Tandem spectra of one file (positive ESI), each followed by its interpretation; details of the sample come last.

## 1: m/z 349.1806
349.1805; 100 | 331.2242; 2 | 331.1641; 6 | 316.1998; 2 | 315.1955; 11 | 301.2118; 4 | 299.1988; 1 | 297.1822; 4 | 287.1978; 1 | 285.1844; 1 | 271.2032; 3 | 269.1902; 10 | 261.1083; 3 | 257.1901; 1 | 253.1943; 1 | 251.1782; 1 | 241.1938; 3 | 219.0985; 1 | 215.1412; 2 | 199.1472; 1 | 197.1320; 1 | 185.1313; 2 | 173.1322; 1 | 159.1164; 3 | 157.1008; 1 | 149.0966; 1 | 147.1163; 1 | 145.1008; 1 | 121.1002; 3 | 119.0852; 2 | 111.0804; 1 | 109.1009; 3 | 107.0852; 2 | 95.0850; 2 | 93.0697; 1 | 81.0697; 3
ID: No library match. No confident formula. Fragments with one fitting formula: 173.1322 C13H17+, 159.1164 C12H15+, 157.1008 C12H13+, 149.0966 C10H13O+, 147.1163 C11H15+, 145.1008 C11H13+, 119.0852 C9H11+, 111.0804 C7H11O+, 109.1009 C8H13+, 107.0852 C8H11+, 95.0850 C7H11+, 93.0697 C7H9+, 81.0697 C6H9+. Retention time: 3.8 min.

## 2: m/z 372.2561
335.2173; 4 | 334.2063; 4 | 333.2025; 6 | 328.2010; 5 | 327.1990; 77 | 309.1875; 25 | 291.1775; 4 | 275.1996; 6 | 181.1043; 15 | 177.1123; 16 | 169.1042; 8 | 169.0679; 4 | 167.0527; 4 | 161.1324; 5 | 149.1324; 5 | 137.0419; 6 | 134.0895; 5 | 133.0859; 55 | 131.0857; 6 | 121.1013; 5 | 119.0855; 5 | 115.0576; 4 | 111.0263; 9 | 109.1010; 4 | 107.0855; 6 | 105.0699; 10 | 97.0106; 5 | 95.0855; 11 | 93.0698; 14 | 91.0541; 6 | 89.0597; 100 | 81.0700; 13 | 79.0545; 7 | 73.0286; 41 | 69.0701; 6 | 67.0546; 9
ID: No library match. No confident formula. Mass differences fit C2H7N to 327.1990. Fragments with one fitting formula: 133.0859 C6H13O3+, 131.0857 C10H11+, 119.0855 C9H11+, 107.0855 C8H11+, 105.0699 C8H9+, 95.0855 C7H11+, 93.0698 C7H9+, 91.0541 C7H7+, 89.0597 C4H9O2+, 81.0700 C6H9+, 79.0545 C6H7+, 73.0286 C3H5O2+, 69.0701 C5H9+, 67.0546 C5H7+. Possible markers: 133.0859 (polyethylene glycol unit), 89.0597 (polyethylene glycol unit). Retention time: 3.9 min.

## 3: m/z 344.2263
327.2000; 35 [C14H31O8+ (loss of NH3)] | 299.2027; 6 | 285.1832; 4 | 275.2003; 4 | 243.1736; 3 | 203.1063; 26 | 179.1067; 2 | 177.1119; 16 [C8H17O4+ from *CCOCCOCCOCCO] | 163.0754; 9 [C10H11O2+] | 161.0960; 5 [C11H13O+] | 159.1166; 2 | 145.1012; 4 | 133.0858; 66 [C6H13O3+ from *CCOCCOCCO] | 131.0857; 4 | 125.0959; 2 | 119.0854; 4 [C9H11+] | 117.0696; 4 | 109.1012; 2 | 107.0854; 4 | 105.0698; 5 [C8H9+] | 105.0333; 8 [C7H5O+] | 99.0804; 6 [C6H11O+] | 95.0855; 8 [C7H11+] | 93.0698; 9 [C7H9+] | 91.0542; 5 [C7H7+] | 89.0597; 100 [C4H9O2+ from *CCOCCO] | 87.0441; 7 [C4H7O2+] | 81.0698; 7 [C6H9+] | 79.0543; 5 [C6H7+] | 71.0859; 6 [C5H11+] | 67.0546; 4 [C5H7+] | 55.0548; 2
ID: Likely heptaethylene glycol, OCCOCCOCCOCCOCCOCCOCCO (C14H30O8, [M+NH4]+). Confidence 0.89. Retention time: 4.0 min.
Candidates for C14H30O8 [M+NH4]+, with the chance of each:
0.89 heptaethylene glycol, OCCOCCOCCOCCOCCOCCOCCO
0.11 none of these

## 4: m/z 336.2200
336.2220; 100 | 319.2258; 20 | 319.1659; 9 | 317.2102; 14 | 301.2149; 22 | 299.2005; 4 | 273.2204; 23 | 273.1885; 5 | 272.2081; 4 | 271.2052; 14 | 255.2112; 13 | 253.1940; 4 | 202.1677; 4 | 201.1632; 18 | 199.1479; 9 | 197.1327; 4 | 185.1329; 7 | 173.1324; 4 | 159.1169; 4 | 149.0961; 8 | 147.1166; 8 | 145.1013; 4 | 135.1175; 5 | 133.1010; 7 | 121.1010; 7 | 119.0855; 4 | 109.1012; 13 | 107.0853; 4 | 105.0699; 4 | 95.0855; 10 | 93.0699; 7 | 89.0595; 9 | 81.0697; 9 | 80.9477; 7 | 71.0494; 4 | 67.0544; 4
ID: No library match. No confident formula. Fragments with one fitting formula: 173.1324 C13H17+, 159.1169 C12H15+, 147.1166 C11H15+, 145.1013 C11H13+, 133.1010 C10H13+, 121.1010 C9H13+, 119.0855 C9H11+, 109.1012 C8H13+, 107.0853 C8H11+, 105.0699 C8H9+, 95.0855 C7H11+, 93.0699 C7H9+, 89.0595 C4H9O2+, 81.0697 C6H9+, 71.0494 C4H7O+, 67.0544 C5H7+. Possible markers: 89.0595 (polyethylene glycol unit). Retention time: 4.0 min.

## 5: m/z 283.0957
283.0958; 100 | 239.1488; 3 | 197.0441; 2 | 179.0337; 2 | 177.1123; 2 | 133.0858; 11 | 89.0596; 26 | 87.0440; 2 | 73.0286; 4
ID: Tentative composition C17H15O4+. Retention time: 4.0 min.

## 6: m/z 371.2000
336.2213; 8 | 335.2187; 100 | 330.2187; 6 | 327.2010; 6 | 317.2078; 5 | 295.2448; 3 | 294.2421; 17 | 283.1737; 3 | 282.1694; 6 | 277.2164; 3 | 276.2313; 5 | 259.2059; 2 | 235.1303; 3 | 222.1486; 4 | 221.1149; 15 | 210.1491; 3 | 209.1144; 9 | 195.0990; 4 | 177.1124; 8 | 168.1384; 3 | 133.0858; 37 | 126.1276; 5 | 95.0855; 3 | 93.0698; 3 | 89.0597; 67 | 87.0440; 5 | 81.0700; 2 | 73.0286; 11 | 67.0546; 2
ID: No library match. No confident formula. Fragments with one fitting formula: 133.0858 C6H13O3+, 89.0597 C4H9O2+, 87.0440 C4H7O2+, 73.0286 C3H5O2+. Possible markers: 133.0858 (polyethylene glycol unit), 89.0597 (polyethylene glycol unit). Retention time: 4.0 min.

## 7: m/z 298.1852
283.1743; 17 | 263.2362; 16 | 253.1947; 100 | 245.2260; 20 | 211.1481; 42 | 197.1325; 35 | 183.1167; 14 | 169.1007; 10 | 161.1323; 13 | 159.1172; 10 | 155.1428; 15 [C10H19O+] | 155.0854; 29 [C12H11+] | 147.1167; 16 [C11H15+] | 141.1272; 13 [C9H17O+] | 135.1167; 10 [C10H15+] | 133.1010; 30 [C10H13+] | 133.0859; 31 [C6H13O3+] | 123.1166; 17 [C9H15+] | 121.1013; 15 [C9H13+] | 119.0853; 12 [C9H11+] | 111.1167; 17 [C8H15+] | 109.1011; 27 [C8H13+] | 107.0853; 26 [C8H11+] | 97.1012; 41 [C7H13+] | 95.0855; 51 [C7H11+] | 93.0697; 12 [C7H9+] | 89.0597; 51 [C4H9O2+] | 87.0441; 59 [C4H7O2+] | 85.1012; 15 [C6H13+] | 83.0856; 37 [C6H11+] | 81.0699; 46 [C6H9+] | 71.0857; 31 [C5H11+] | 69.0701; 41 [C5H9+] | 67.0545; 19 [C5H7+] | 57.0703; 38 [C4H9+] | 55.0547; 14 [C4H7+]
ID: Likely formula C12H24O7 ([M+NH4]+, ion C12H28NO7+). A better scan would help confirm this. Confidence 0.73. Retention time: 4.1 min.

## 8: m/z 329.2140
329.2108; 29 [C18H33O3S+ precursor] | 311.2025; 25 | 283.1744; 18 | 277.2154; 8 [C18H29O2+ (loss of H4OS)] | 269.1890; 20 | 187.1116; 19 | 183.1208; 13 [C11H19S+] | 147.0803; 100 [C10H11O+] | 135.1164; 11 [C10H15+] | 133.1009; 12 [C10H13+] | 133.0857; 33 | 133.0683; 35 [C6H13OS+] | 123.1169; 7 [C9H15+] | 121.1006; 10 [C9H13+] | 119.0854; 11 [C9H11+] | 115.0575; 20 [C6H11S+] | 109.1011; 18 [C8H13+] | 107.0853; 10 [C8H11+] | 105.0698; 12 [C8H9+] | 97.1012; 8 [C7H13+] | 97.0108; 7 [C5H5S+] | 95.0855; 25 [C7H11+] | 93.0697; 18 [C7H9+] | 91.0542; 7 [C7H7+] | 89.0597; 55 | 87.0263; 7 [C4H7S+] | 83.0856; 10 [C6H11+] | 81.0699; 31 [C6H9+] | 79.0542; 9 [C6H7+] | 73.0286; 38 [C3H5O2+] | 71.0858; 8 [C5H11+] | 69.0701; 10 [C5H9+] | 67.0545; 19 [C5H7+] | 62.9902; 14 [CH3OS+] | 57.0703; 9 [C4H9+] | 55.0547; 9 [C4H7+]
ID: Tentative composition C18H33O3S+. A better scan would help confirm this. Confidence 0.87. Retention time: 4.1 min.

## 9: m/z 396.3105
391.1783; 4 | 361.1753; 10 | 320.2296; 9 | 319.2262; 98 [C20H31O3+ (loss of C3H11NO)] | 302.2169; 7 | 301.2151; 66 [C20H29O2+ (loss of C3H13NO2)] | 301.1812; 4 | 274.2244; 6 | 273.2208; 100 | 263.1645; 5 | 257.1888; 6 | 256.2134; 3 | 255.2105; 53 | 245.2266; 8 [C18H29+] | 245.1537; 4 | 217.1584; 3 | 217.1230; 5 [C14H17O2+] | 213.1638; 3 | 199.1480; 8 [C15H19+] | 195.1020; 3 | 193.1222; 17 [C12H17O2+] | 173.1321; 9 [C13H17+] | 163.1118; 5 [C11H15O+] | 159.1163; 5 [C12H15+] | 151.1117; 11 [C10H15O+] | 147.1168; 12 [C11H15+] | 137.0961; 6 [C9H13O+] | 135.1167; 5 [C10H15+] | 133.1010; 11 [C10H13+] | 123.1167; 18 [C9H15+] | 109.1012; 21 [C8H13+] | 107.0855; 3 | 105.0701; 4 | 81.0700; 4 [C6H9+] | 80.9479; 14 | 69.0701; 3
ID: Composition C23H42NO4+; not identified further. Confidence 0.97. Retention time: 4.1 min.

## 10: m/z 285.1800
285.1824; 2 [C14H25N2O4+ precursor] | 267.1737; 8 | 249.1636; 2 | 239.1490; 8 | 226.1313; 3 | 225.1275; 39 | 207.1170; 6 | 197.1328; 4 | 183.1170; 2 | 181.1014; 2 | 181.0495; 22 | 155.0855; 11 [C12H11+] | 134.0892; 2 | 133.0859; 9 | 131.0491; 16 [C9H7O+] | 90.0631; 2 | 89.0597; 17 | 85.0648; 100 [C5H9O+] | 73.0287; 13 [C3H5O2+]
ID: Tentative composition C14H25N2O4+. Confidence 0.69. Retention time: 4.1 min.

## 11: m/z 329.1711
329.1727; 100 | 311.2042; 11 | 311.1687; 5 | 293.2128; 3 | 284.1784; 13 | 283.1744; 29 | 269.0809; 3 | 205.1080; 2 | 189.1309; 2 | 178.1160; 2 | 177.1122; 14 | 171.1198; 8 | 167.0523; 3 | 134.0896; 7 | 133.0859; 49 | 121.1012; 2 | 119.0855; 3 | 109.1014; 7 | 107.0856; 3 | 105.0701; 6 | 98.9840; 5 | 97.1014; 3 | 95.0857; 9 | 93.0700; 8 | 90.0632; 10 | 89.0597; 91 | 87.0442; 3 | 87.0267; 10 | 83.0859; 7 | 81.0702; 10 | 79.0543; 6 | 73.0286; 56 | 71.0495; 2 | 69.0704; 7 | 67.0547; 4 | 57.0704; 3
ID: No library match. Ranked ion formulas (unconfirmed): C13H30O7P+ (score 0.11, explains 75%). Fragments with one fitting formula: 133.0859 C6H13O3+, 109.1014 C8H13+, 105.0701 C8H9+, 95.0857 C7H11+, 93.0700 C7H9+, 89.0597 C4H9O2+, 83.0859 C6H11+, 81.0702 C6H9+, 79.0543 C6H7+, 73.0286 C3H5O2+, 69.0704 C5H9+. Possible markers: 133.0859 (polyethylene glycol unit), 89.0597 (polyethylene glycol unit). Retention time: 4.2 min.

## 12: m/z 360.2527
319.2269; 7 [C20H31O3+ (loss of C2H3N)] | 318.2065; 5 [C19H28NO3+ (loss of C3H6)] | 316.1981; 4 | 315.2301; 23 | 315.1951; 100 [C20H27O3+ (loss of C2H7N)] | 301.2158; 15 [C20H29O2+ (loss of C2H5NO)] | 293.2098; 5 | 289.2465; 4 | 273.2218; 5 [C19H29O+ (loss of C3H5NO2)] | 255.2100; 6 [C19H27+] | 225.0735; 19 | 221.1138; 5 | 193.1218; 15 [C12H17O2+] | 187.1116; 67 [C13H15O+] | 179.1069; 5 [C11H15O2+] | 173.1181; 4 [C9H17O3+] | 167.1068; 8 [C10H15O2+] | 163.0753; 55 [C10H11O2+] | 149.1321; 8 [C11H17+] | 149.0960; 6 [C10H13O+] | 147.1169; 24 [C11H15+] | 145.1008; 4 [C11H13+] | 135.1167; 14 [C10H15+] | 133.1011; 20 [C10H13+] | 123.1163; 14 [C9H15+] | 121.1012; 8 [C9H13+] | 109.1014; 15 [C8H13+] | 107.0854; 17 [C8H11+] | 105.0700; 6 [C8H9+] | 105.0336; 18 [C7H5O+] | 97.1011; 5 [C7H13+] | 95.0855; 18 [C7H11+] | 83.0856; 7 [C6H11+] | 81.0699; 18 [C6H9+] | 67.0546; 5 [C5H7+] | 55.0548; 4 [C4H7+]
ID: Likely formula C22H30O3 ([M+NH4]+, ion C22H34NO3+). Confidence 0.84. Retention time: 4.2 min.

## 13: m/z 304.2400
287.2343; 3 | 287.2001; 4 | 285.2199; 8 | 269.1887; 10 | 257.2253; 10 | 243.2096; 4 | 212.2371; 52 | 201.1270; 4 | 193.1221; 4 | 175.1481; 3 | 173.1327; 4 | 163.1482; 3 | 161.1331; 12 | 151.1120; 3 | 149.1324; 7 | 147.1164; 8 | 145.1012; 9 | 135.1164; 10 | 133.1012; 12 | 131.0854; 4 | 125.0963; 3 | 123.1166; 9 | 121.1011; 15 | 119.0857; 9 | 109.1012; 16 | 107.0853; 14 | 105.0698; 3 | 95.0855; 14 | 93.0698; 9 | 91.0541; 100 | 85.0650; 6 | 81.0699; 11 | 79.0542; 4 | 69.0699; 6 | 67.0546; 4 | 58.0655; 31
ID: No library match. No confident formula. Fragments with one fitting formula: 149.1324 C11H17+, 145.1012 C11H13+, 133.1012 C10H13+, 123.1166 C9H15+, 121.1011 C9H13+, 119.0857 C9H11+, 109.1012 C8H13+, 107.0853 C8H11+, 95.0855 C7H11+, 93.0698 C7H9+, 91.0541 C7H7+, 85.0650 C5H9O+, 81.0699 C6H9+, 69.0699 C5H9+, 58.0655 C3H8N+. Possible markers: 91.0541 (benzyl or tropylium). Retention time: 4.2 min.

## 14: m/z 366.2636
331.2263; 18 [C21H31O3+ (loss of H2O + NH3)] | 300.2034; 11 | 299.1999; 96 [C20H27O2+ (loss of CH9NO2)] | 285.2199; 7 | 271.2064; 27 [C19H27O+ (loss of C2H9NO3)] | 271.1707; 5 | 255.2102; 8 [C19H27+] | 254.1983; 9 | 253.1948; 100 [C19H25+] | 243.2109; 8 [C18H27+] | 243.1382; 11 | 225.1640; 16 | 219.1391; 5 | 217.1225; 8 | 211.1481; 10 | 205.1226; 15 [C13H17O2+] | 197.1322; 23 [C15H17+] | 193.1227; 6 [C12H17O2+] | 191.1071; 5 [C12H15O2+] | 183.1167; 6 [C14H15+] | 173.1324; 7 [C13H17+] | 171.1171; 5 [C13H15+] | 169.1009; 5 [C13H13+] | 161.1327; 6 [C12H17+] | 159.1169; 14 [C12H15+] | 147.1168; 25 [C11H15+] | 145.1011; 21 [C11H13+] | 123.1170; 7 [C9H15+] | 121.1012; 8 [C9H13+] | 119.0856; 6 [C9H11+] | 109.1010; 11 [C8H13+] | 107.0855; 20 [C8H11+] | 105.0696; 8 [C8H9+] | 95.0854; 15 [C7H11+] | 93.0699; 36 [C7H9+] | 81.0700; 11 [C6H9+]
ID: Likely formula C21H32O4 ([M+NH4]+, ion C21H36NO4+). Confidence 0.82. Retention time: 4.2 min.

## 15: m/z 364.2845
345.1805; 4 | 324.2012; 3 | 323.1976; 31 | 302.2182; 9 | 301.2153; 100 [C20H29O2+ (loss of C2H9NO)] | 255.2108; 14 [C19H27+] | 217.1222; 5 | 199.1481; 3 | 193.1222; 8 [C12H17O2+] | 173.1322; 10 [C13H17+] | 149.0232; 4 [C8H5O3+] | 147.1169; 9 [C11H15+] | 135.1165; 2 | 133.1009; 6 [C10H13+] | 123.1167; 24 [C9H15+] | 109.1012; 16 [C8H13+] | 81.0699; 2 | 57.0702; 6 [C4H9+]
ID: Likely formula C22H34O3 ([M+NH4]+, ion C22H38NO3+). Class: Prenol lipids. Confidence 0.78. Retention time: 4.3 min.
Candidates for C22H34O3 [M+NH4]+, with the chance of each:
0.14 Coronarin D ethyl ether, C=C1CCC2C(C)(C)CCCC2(C)C1CC=C1CC(OCC)OC1=O
0.86 none of these

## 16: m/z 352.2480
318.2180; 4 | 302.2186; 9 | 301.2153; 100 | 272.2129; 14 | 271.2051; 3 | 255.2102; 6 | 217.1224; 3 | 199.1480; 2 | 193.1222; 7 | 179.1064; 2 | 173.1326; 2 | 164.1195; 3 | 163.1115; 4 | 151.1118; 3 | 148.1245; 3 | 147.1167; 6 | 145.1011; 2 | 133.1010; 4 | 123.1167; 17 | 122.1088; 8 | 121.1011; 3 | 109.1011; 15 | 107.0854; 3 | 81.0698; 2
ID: Tentative composition C20H34NO4+. Retention time: 4.4 min.

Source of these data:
Source given for the study: environmental samples
Instrument: Q Exactive
Preparation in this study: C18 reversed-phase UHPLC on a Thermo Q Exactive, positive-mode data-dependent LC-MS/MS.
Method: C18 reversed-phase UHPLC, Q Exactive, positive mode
Title: EMP 500 Metabolomics
Accession: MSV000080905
